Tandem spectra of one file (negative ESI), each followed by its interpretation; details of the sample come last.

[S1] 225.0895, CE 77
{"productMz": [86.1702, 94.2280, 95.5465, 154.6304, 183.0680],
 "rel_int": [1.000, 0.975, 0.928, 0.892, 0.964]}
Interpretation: Tentative composition C11H9N6-. A better scan would help confirm this. Much of the strong signal is not assigned to this ion. Observed at 19.4 min.

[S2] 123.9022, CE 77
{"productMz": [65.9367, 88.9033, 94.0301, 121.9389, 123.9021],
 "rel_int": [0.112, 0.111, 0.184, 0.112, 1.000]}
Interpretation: Likely inorganic or metal-containing ion. Observed at 17.7 min.

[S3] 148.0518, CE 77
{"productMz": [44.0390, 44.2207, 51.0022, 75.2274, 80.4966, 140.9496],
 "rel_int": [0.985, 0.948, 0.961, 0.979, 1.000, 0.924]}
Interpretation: Tentative composition C7H6N3O-. A better scan would help confirm this. Much of the strong signal is not assigned to this ion. Observed at 18.7 min.

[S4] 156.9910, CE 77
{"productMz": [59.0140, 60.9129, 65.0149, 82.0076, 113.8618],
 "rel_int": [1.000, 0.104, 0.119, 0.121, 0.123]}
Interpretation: Mass differences fit H3PO4 to 59.0140. No formula scored well. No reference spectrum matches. The spectrum may be mixed. Observed at 18.1 min.

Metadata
Acquired on: Thermo Orbitrap Exploris 240
Run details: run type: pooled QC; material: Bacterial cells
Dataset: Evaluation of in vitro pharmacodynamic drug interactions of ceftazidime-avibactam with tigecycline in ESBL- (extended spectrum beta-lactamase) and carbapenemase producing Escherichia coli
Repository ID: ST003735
